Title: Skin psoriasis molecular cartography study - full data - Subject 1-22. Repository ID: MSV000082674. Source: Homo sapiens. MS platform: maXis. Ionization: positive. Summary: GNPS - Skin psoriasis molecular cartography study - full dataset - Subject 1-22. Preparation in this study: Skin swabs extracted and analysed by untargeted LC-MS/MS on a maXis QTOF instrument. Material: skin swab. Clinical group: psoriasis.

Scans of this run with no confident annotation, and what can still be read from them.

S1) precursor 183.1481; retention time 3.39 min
**W ≤ 5 %** 140.0536
**M 5–20 %** 97.9669 / 125.0354 / 159.9656 / 177.9758
**S > 20 %** 156.1385 [C9H18NO+ (loss of HCN)] / 183.1490 [precursor]
Likely formula C10H18N2O ([M+H]+, ion C10H19N2O+). Confidence 0.85.

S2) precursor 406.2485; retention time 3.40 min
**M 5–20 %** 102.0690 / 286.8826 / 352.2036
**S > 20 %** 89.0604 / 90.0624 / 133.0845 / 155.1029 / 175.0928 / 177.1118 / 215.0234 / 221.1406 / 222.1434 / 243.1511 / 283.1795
By mass alone: 89.0604 C4H9O2+. Commonly read as 89.0604 (polyethylene glycol unit), though other structures fit. Formula: undetermined. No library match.

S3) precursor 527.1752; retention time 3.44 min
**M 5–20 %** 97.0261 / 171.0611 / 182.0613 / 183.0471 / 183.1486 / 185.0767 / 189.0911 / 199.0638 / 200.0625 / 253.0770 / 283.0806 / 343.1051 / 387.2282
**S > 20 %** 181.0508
Tentative composition C24H31O13+. A better scan would help confirm this.

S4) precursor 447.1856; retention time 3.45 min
**W ≤ 5 %** 111.0441 [C6H7O2+] / 117.0943 / 193.0509 [C10H9O4+] / 331.0937 / 428.2711 / 436.7707
**M 5–20 %** 177.1116 [C8H17O4+] / 178.1175 / 199.1334 [C11H19O3+] / 371.2220 / 401.1783 [C19H29O9+ (loss of CH2O2)]
**S > 20 %** 89.0601 [C4H9O2+] / 133.0863 [C6H13O3+] / 447.1833 [precursor]
Tentative composition C20H31O11+. Confidence 0.80.
Candidates for C20H30O11 [M+H]+, with the chance of each: O=C(OCCO)c1ccc(C(=O)OCCO)c(OCCOCCOCCOCCO)c1 0.12 | other 0.88

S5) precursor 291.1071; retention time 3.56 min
**M 5–20 %** 158.0538 / 167.0320 / 169.0865 [C9H13O3+] / 203.0905 [C9H15O5+ (loss of C3H4O3)] / 204.0984 / 213.0744 [C10H13O5+ (loss of C2H6O3)] / 223.1189 / 236.0471 / 245.9620 / 249.0960 [C10H17O7+ (loss of C2H2O)] / 255.1492 / 275.1583
**S > 20 %** 115.0393 [C5H7O3+] / 157.0495 [C7H9O4+]
Tentative composition C12H19O8+. Confidence 0.82.

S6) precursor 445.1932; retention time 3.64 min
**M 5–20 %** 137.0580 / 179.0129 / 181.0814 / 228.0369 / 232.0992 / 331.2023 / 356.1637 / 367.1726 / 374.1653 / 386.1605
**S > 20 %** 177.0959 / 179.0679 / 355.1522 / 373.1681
Tentative composition C23H29N2O7+. A better scan would help confirm this.

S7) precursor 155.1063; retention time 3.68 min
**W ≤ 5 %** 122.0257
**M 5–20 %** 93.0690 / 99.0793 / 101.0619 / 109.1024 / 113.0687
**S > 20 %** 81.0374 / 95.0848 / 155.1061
Ion formula C9H15O2+; adduct and structure open.

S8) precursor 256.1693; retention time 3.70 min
**W ≤ 5 %** 251.1243
**M 5–20 %** 165.0722 / 165.1203 / 166.0731 / 168.0884 / 175.1088 / 177.0881
**S > 20 %** 167.0843 [C13H11+ (loss of C4H11NO)]
Ion formula C17H22NO+; adduct and structure open. A better scan would help confirm this. Confidence 0.96.
